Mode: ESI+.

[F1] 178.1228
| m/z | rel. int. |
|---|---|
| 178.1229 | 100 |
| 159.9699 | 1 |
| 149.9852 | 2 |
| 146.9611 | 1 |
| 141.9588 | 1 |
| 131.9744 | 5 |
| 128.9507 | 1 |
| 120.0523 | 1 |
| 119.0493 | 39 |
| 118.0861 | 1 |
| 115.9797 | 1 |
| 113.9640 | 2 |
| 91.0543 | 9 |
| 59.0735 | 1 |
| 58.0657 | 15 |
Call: Composition C11H16NO+; not identified further. This scan alone may not settle the call. Estimated probability 0.98. tR 0.9 min.
Peak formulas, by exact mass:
178.1229 C11H16NO+ precursor
119.0493 C8H7O+ (loss of C3H9N)
91.0543 C7H7+ (loss of C4H9NO)
58.0657 C3H8N+
Structure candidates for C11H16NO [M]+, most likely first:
(2-formylphenyl)methyl-trimethylazanium, C[N+](C)(C)Cc1ccccc1C=O: 0.30
(3-formylphenyl)methyl-trimethylazanium, C[N+](C)(C)Cc1cccc(C=O)c1: 0.25
trimethyl(phenacyl)azanium, C[N+](C)(C)CC(=O)c1ccccc1: 0.09
(4-formylphenyl)methyl-trimethylazanium, C[N+](C)(C)Cc1ccc(C=O)cc1: 0.07
something else: 0.29

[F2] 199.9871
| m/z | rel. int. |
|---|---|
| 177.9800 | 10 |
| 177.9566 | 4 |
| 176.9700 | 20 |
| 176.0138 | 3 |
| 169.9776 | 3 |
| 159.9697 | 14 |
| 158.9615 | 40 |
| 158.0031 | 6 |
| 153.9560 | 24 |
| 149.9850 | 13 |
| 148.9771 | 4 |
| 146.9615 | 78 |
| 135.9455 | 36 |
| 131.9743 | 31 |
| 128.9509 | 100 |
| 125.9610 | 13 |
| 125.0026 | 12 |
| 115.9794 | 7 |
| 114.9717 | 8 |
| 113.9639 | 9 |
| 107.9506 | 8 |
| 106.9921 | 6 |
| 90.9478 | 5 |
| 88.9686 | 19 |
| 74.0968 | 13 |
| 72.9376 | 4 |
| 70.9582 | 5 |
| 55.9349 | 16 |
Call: Reads as inorganic or metal-containing ion. Estimated probability 0.80. tR 1.1 min.

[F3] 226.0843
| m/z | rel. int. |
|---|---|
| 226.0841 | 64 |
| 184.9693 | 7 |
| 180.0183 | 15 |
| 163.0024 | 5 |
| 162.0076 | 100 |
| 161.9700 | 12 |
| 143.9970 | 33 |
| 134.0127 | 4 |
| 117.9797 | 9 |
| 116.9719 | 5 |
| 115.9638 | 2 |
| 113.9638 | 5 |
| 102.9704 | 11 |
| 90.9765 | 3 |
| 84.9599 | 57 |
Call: Probably not a sample metabolite as such: calcium adduct ion, CaC5H18N2O5+. Estimated probability 0.52. tR 0.9 min.

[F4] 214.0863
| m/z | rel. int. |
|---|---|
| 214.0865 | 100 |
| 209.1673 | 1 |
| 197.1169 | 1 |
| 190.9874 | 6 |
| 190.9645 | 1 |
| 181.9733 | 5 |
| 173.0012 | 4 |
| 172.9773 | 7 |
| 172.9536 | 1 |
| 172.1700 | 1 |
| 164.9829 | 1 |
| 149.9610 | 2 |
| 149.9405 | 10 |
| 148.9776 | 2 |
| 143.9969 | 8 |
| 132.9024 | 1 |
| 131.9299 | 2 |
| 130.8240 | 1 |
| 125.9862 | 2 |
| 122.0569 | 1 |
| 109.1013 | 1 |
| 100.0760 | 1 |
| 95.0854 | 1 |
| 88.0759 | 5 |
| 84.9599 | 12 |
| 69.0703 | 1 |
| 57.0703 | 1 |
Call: Tentative composition C13H12NO2+. This ion alone may not settle the call. tR 1.1 min.

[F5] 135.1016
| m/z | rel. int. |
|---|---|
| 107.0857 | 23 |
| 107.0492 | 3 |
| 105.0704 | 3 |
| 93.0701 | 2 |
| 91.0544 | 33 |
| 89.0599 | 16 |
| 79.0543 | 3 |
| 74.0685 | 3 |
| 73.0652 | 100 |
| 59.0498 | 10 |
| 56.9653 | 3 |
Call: Tentatively 2-(2-Ethoxyethoxy)ethanol, CCOCCOCCO (C6H14O3, [M+H]+). Class: Organooxygen compounds. This scan alone may not settle the call. Estimated probability 0.64. tR 0.8 min.
Peak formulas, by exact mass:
89.0599 C4H9O2+ (loss of C2H6O)
73.0652 C4H9O+ (loss of C2H6O2)
59.0498 C3H7O+ (loss of C3H8O2)
Structure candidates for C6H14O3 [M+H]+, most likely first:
2-(2-Ethoxyethoxy)ethanol, CCOCCOCCO: 0.64
2-(1-ethoxyethoxy)ethanol, CCOC(C)OCCO: 0.03
something else: 0.33

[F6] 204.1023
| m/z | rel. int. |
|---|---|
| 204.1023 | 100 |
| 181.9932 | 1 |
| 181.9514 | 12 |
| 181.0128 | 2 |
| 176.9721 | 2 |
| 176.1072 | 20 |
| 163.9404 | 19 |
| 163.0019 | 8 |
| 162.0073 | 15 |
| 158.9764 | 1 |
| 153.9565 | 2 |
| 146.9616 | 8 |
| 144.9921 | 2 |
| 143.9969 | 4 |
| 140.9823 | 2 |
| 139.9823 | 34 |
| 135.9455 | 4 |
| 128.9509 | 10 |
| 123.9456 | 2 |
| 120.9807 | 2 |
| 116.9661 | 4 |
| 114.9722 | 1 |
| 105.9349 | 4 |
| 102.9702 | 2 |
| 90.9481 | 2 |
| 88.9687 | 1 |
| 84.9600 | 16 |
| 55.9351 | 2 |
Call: Tentative composition C12H14NO2+. The call may need more than this one scan. tR 1.0 min.

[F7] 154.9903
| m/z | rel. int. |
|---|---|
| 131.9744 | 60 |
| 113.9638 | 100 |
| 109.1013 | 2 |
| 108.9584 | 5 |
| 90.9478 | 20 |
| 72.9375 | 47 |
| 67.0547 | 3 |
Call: Reads as inorganic or metal-containing ion. Estimated probability 0.80. tR 0.9 min.

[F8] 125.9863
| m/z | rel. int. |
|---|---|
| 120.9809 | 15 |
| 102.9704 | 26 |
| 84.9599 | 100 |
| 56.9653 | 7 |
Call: Probably not a sample metabolite as such: calcium adduct ion, CaC3H4NO2+. Estimated probability 0.65. tR 0.9 min.

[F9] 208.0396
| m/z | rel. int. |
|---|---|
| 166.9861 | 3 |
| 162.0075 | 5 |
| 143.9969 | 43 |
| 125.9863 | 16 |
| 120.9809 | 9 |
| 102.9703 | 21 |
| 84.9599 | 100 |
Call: Probably not a sample metabolite as such: calcium adduct ion, CaC7H10N3O2+. Estimated probability 0.80. tR 1.0 min.

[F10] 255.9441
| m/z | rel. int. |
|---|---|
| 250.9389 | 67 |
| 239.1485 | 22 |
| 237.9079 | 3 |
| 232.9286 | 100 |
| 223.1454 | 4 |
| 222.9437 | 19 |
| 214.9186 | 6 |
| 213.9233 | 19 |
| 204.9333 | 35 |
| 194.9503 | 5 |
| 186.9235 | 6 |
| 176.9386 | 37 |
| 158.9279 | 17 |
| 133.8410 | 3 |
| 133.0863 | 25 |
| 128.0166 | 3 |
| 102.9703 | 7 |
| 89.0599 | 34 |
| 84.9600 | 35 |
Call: Reads as inorganic or metal-containing ion. Estimated probability 0.80. tR 1.1 min.

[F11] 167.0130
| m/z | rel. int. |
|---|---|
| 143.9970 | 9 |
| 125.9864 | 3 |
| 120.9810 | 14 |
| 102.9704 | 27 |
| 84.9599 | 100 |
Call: Reads as inorganic or metal-containing ion. Estimated probability 0.80. tR 1.0 min.

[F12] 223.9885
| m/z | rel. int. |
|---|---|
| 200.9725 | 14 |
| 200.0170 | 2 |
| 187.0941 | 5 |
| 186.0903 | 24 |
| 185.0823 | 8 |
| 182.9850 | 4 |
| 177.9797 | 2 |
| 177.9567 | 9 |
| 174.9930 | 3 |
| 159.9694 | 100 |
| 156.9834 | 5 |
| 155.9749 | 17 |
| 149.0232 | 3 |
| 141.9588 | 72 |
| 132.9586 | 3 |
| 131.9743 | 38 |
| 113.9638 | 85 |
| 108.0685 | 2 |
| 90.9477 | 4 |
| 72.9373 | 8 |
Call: Reads as inorganic or metal-containing ion. Estimated probability 0.80. tR 1.0 min.

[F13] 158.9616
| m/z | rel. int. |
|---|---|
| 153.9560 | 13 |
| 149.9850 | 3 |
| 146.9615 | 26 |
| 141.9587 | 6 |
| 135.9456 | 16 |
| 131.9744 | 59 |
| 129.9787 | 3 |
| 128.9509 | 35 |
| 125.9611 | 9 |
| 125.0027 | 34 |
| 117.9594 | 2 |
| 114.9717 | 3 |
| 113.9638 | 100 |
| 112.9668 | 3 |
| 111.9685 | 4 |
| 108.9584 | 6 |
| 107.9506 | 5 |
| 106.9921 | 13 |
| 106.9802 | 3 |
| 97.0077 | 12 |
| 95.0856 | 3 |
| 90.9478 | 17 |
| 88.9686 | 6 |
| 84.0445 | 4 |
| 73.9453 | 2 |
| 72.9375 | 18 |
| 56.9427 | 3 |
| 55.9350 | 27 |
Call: Reads as inorganic or metal-containing ion. Estimated probability 0.80. tR 0.9 min.

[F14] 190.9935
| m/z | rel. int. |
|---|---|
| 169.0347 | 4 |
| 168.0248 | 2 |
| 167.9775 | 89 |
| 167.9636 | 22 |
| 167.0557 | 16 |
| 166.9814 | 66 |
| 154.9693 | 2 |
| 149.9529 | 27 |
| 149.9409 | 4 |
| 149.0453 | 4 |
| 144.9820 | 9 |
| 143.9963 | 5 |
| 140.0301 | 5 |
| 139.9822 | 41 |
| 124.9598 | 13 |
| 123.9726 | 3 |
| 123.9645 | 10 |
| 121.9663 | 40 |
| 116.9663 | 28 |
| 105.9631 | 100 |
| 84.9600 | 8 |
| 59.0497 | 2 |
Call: Reads as inorganic or metal-containing ion. Estimated probability 0.80. tR 1.0 min.

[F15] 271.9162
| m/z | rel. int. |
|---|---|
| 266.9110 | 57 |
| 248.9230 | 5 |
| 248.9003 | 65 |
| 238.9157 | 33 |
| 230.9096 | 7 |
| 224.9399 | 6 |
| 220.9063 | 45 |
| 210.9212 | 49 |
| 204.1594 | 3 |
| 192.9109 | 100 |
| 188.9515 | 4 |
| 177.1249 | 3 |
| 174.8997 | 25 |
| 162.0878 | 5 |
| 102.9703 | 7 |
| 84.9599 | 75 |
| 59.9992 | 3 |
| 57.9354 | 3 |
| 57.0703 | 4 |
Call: Reads as inorganic or metal-containing ion. Estimated probability 0.80. tR 1.1 min.

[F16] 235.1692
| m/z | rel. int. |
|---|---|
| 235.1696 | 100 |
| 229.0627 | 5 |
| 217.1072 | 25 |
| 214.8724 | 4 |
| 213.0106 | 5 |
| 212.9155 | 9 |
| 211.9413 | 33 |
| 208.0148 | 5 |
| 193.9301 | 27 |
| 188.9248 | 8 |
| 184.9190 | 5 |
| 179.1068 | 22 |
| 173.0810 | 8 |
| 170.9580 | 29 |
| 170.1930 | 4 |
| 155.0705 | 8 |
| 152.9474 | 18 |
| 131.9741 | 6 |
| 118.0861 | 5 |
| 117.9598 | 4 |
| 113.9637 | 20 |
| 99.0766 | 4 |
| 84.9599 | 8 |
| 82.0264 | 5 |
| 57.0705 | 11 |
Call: Tentative composition C15H23O2+. This scan alone may not settle the call. Some main peaks are unassigned, so the spectrum may be mixed. tR 0.9 min.

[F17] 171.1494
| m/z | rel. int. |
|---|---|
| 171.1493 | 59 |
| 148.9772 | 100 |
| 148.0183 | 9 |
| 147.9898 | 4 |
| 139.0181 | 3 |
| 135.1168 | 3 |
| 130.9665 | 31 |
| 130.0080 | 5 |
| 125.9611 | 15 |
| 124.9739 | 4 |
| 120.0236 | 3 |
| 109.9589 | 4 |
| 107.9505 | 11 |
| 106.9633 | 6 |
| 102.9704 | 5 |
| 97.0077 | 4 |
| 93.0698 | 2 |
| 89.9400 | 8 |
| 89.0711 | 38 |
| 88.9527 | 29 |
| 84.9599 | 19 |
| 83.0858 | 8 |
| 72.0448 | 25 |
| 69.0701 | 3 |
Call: Tentative composition C9H19N2O+. Some main peaks are unassigned, so the spectrum may be mixed. tR 1.2 min.

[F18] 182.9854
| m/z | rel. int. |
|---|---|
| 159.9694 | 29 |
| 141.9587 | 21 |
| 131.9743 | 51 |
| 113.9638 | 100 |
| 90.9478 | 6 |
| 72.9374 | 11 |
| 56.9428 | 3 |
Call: Reads as inorganic or metal-containing ion. Estimated probability 0.80. tR 0.9 min.

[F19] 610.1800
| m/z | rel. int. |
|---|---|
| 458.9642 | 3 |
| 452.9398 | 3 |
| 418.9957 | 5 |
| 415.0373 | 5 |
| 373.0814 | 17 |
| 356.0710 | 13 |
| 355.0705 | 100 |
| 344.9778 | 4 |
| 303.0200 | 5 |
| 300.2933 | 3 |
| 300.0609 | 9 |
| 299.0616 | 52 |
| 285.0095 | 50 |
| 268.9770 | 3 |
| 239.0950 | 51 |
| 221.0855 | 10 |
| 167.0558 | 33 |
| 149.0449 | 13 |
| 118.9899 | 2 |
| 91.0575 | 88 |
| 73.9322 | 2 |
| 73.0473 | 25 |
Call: Reads as siloxane background ion. Estimated probability 0.95. tR 1.0 min.

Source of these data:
Organism or sample type: Homo sapiens
Mass spectrometer: Q Exactive
Method: C18 positive ESI, Q Exactive
Project: Amerindians UrbanizationGradient
Tags: feces, urine, skin, urban
Accession: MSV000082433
